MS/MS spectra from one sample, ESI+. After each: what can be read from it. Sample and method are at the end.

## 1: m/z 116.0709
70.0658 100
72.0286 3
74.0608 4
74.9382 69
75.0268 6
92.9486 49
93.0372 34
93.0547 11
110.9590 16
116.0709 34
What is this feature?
Likely Proline, O=C(O)C1CCCN1 (C5H9NO2, [M+H]+). Some main peaks are unassigned, so the spectrum may be mixed. It comes off at 500 s.

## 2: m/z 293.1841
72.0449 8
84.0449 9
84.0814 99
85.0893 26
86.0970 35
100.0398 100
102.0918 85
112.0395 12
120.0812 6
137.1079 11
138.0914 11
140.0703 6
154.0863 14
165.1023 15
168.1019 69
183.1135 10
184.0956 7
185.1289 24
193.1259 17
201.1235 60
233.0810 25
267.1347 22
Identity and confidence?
Fragments with one fitting formula: 165.1023 C9H13N2O+, 154.0863 C8H12NO2+, 138.0914 C8H12NO+, 137.1079 C8H13N2+, 112.0395 C5H6NO2+, 102.0918 C5H12NO+, 100.0398 C4H6NO2+, 86.0970 C5H12N+, 84.0814 C5H10N+, 84.0449 C4H6NO+, 72.0449 C3H6NO+. Often a marker: 86.0970 (leucine or isoleucine immonium), 84.0814 (lysine or pipecolate immonium); isomers are possible. It comes off at 505 s.

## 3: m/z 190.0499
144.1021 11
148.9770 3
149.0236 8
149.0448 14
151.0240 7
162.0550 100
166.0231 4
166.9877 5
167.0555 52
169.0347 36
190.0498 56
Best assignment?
Best ion formula, uncertain: C10H8NO3+. It comes off at 509 s.

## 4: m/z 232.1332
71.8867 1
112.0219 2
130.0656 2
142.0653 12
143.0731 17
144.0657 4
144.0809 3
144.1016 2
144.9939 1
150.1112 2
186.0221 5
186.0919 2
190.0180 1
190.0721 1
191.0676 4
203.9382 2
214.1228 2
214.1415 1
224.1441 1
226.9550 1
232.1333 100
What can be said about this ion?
Mass differences fit H2O to 214.1228, C2H6O to 186.0919. Candidate ion formulas, none certain: C14H18NO2+ 0.92. Top candidate: [M+H]+ of C14H17NO2. If C14H18NO2+: peaks explained: 214.1228 C14H16NO+, 186.0919 C12H12NO+, 144.1016 C7H14NO2+, 144.0809 C10H10N+, 142.0653 C10H8N+, 130.0656 C9H8N+. It comes off at 512 s.

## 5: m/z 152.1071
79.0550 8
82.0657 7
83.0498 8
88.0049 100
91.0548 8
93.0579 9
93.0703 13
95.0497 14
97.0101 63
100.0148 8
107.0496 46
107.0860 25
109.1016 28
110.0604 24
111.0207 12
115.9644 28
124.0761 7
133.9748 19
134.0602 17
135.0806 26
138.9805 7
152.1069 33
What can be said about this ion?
Composition C9H14NO+; not identified further. It comes off at 518 s.

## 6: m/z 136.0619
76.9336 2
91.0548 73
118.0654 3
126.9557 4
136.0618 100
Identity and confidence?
Best ion formula, uncertain: C5H6N5+. It comes off at 530 s.

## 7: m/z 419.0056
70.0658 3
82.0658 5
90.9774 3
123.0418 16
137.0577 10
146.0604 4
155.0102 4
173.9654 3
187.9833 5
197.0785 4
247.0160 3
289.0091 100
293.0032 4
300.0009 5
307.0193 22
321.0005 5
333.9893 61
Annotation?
Reads as iron adduct ion (FeC17H15O9+). It comes off at 539 s.

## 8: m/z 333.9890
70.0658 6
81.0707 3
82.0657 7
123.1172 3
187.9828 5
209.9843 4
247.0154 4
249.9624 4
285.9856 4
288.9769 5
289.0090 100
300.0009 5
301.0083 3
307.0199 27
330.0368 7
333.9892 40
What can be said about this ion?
Fragments with one fitting formula: 82.0657 C5H8N+, 70.0658 C4H8N+. It comes off at 541 s.

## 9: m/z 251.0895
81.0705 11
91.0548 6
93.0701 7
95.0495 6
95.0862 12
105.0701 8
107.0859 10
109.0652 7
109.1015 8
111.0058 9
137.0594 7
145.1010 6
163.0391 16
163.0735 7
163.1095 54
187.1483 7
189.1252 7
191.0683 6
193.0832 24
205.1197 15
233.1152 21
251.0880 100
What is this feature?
Best ion formula, uncertain: C11H16NaO5+. This ion alone may not settle the call. It comes off at 550 s.
Annotated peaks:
81.0705 C6H9+
91.0548 C7H7+
93.0701 C7H9+
95.0495 C6H7O+
95.0862 C7H11+
105.0701 C8H9+
107.0859 C8H11+
109.0652 C7H9O+
109.1015 C8H13+
111.0058 C3H4NaO3+
137.0594 C8H9O2+
163.0391 C9H7O3+ (C2H9NaO2 lost)
163.0735 C8H12NaO2+ (C3H4O3 lost)
163.1095 C9H16NaO+ (C2O4 lost)
191.0683 C9H12NaO3+ (C2H4O2 lost)
193.0832 C9H14NaO3+ (C2H2O2 lost)
251.0880 precursor

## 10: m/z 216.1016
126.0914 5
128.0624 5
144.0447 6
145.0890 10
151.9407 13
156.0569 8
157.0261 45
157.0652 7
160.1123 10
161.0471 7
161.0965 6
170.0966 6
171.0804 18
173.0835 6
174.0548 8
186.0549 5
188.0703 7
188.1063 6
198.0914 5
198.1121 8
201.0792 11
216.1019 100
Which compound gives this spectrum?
Best ion formula, uncertain: C13H14NO2+. It comes off at 559 s.
Annotated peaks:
128.0624 C10H8+•
144.0447 C9H6NO+ (C4H8O lost)
145.0890 C10H11N+•
156.0569 C11H8O+•
157.0652 C11H9O+ (C2H5NO lost)
160.1123 C11H14N+ (C2O2 lost)
161.0471 C9H7NO2+•
161.0965 C11H13O+ (C2HNO lost)
170.0966 C12H12N+ (CH2O2 lost)
171.0804 C12H11O+ (CH3NO lost)
173.0835 C11H11NO+•
174.0548 C10H8NO2+ (C3H6 lost)
186.0549 C11H8NO2+ (C2H6 lost)
188.0703 C11H10NO2+ (C2H4 lost)
198.0914 C13H12NO+ (H2O lost)
201.0792 C12H11NO2+•
216.1019 precursor

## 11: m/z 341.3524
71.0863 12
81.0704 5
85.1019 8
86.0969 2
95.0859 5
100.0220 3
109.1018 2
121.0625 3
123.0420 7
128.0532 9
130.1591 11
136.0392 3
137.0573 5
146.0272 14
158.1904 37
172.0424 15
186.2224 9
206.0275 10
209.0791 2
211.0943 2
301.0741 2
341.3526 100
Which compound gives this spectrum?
Fragments with one fitting formula: 158.1904 C10H24N+, 136.0392 C7H6NO2+, 130.1591 C8H20N+, 109.1018 C8H13+, 95.0859 C7H11+, 86.0969 C5H12N+, 85.1019 C6H13+, 81.0704 C6H9+. It comes off at 605 s.

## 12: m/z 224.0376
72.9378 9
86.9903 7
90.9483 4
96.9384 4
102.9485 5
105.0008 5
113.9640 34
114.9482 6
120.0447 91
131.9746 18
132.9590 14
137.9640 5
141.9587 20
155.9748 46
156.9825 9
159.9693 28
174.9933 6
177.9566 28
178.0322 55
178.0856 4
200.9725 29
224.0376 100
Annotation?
[M+H]+ of C10H9NO3S; probably Dihydroaeruginoic acid, O=C(O)C1CSC(c2ccccc2O)=N1 or a near isomer. Class: Carboxylic acids and derivatives. It comes off at 612 s.
Annotated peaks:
86.9903 C3H3OS+
105.0008 C3H5O2S+
113.9640 C3NO2S+
120.0447 C7H6NO+
131.9746 C3H2NO3S+ (C7H8 lost)
141.9587 C4NO3S+ (C6H10 lost)
178.0322 C9H8NOS+ (CH2O2 lost)
224.0376 precursor
Chance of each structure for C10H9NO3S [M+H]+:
Dihydroaeruginoic acid, O=C(O)C1CSC(c2ccccc2O)=N1: 33%
O=C(O)C1CN=C(c2ccc(O)cc2)S1: 4%
O=C(O)C1CN=C(c2ccccc2O)S1: 3%
not listed: 60%

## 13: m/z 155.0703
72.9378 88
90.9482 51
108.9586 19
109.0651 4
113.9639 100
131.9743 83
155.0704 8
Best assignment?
Composition C8H11O3+; not identified further. Some main peaks are unassigned, so the spectrum may be mixed. It comes off at 621 s.

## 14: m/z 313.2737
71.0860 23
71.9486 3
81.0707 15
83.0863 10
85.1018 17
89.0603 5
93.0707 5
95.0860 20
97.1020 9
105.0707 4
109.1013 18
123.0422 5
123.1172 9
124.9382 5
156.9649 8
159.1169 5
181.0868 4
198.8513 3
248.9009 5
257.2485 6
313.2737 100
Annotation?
Likely the lipid MG 16:0 (C19H38O4, [M+H-H2O]+). It comes off at 622 s.
Annotated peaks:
71.0860 C5H11+
81.0707 C6H9+
83.0863 C6H11+
85.1018 C6H13+
93.0707 C7H9+
95.0860 C7H11+
97.1020 C7H13+
105.0707 C8H9+
109.1013 C8H13+
123.1172 C9H15+
159.1169 C12H15+
257.2485 C16H33O2+ (C3H4O lost)
313.2737 precursor

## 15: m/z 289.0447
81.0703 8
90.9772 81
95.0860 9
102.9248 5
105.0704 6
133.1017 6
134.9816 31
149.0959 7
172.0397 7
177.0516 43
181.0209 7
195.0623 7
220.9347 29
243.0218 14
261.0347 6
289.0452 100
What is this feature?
Reads as inorganic or metal-containing ion. It comes off at 626 s.

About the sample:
Instrument: Q Exactive
Run type: blank
Data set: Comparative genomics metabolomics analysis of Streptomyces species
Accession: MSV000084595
